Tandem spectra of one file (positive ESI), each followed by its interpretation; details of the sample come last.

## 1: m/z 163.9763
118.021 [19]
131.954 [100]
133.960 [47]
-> Reads as inorganic or metal-containing ion. This scan alone may not settle the call. tR 16.8 min.

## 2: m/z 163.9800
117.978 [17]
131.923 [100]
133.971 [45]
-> Reads as inorganic or metal-containing ion. This scan alone may not settle the call. tR 16.8 min.

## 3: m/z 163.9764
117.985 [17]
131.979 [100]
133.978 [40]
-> Reads as inorganic or metal-containing ion. This scan alone may not settle the call. tR 16.6 min.

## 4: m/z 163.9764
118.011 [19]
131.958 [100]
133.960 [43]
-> Reads as inorganic or metal-containing ion. This scan alone may not settle the call. tR 16.8 min.

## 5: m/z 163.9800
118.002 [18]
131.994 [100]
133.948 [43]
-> Reads as chromium adduct ion (CrC5H6NO2+). This scan alone may not settle the call. tR 16.7 min.

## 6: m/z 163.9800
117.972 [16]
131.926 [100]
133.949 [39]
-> Reads as inorganic or metal-containing ion. This scan alone may not settle the call. tR 16.7 min.

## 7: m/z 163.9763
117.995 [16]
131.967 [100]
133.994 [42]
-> Reads as inorganic or metal-containing ion. This scan alone may not settle the call. tR 16.8 min.

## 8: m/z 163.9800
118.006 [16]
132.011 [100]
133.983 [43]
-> Reads as inorganic or metal-containing ion. This scan alone may not settle the call. tR 16.7 min.

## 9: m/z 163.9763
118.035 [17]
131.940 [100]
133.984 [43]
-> Reads as inorganic or metal-containing ion. This scan alone may not settle the call. tR 16.8 min.

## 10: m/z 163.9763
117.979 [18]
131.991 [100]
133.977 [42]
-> Reads as inorganic or metal-containing ion. This scan alone may not settle the call. tR 16.6 min.

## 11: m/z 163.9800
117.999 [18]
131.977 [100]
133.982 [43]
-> Reads as inorganic or metal-containing ion. tR 16.6 min.

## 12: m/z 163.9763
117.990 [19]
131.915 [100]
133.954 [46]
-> Reads as inorganic or metal-containing ion. This scan alone may not settle the call. tR 16.6 min.

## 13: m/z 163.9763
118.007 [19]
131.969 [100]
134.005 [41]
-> Reads as inorganic or metal-containing ion. This scan alone may not settle the call. tR 16.8 min.

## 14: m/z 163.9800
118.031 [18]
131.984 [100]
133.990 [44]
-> Reads as inorganic or metal-containing ion. This scan alone may not settle the call. tR 16.6 min.

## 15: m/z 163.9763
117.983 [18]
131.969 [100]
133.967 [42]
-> Reads as inorganic or metal-containing ion. tR 16.7 min.

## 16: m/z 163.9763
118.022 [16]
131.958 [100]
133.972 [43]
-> Reads as inorganic or metal-containing ion. This scan alone may not settle the call. tR 16.7 min.

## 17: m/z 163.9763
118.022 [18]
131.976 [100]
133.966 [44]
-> Reads as inorganic or metal-containing ion. This scan alone may not settle the call. tR 16.7 min.

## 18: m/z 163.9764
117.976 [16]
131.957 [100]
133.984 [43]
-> Reads as inorganic or metal-containing ion. This scan alone may not settle the call. tR 16.6 min.

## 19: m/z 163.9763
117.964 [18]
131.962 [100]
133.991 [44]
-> Reads as inorganic or metal-containing ion. This scan alone may not settle the call. tR 16.8 min.

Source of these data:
Source: Homo sapiens
Mass spectrometer: LTQ Orbitrap Velos (Thermo Scientific)
Material: maternal plasma
Data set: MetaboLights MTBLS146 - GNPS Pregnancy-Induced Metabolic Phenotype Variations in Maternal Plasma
Tags: Homo sapiens
Accession: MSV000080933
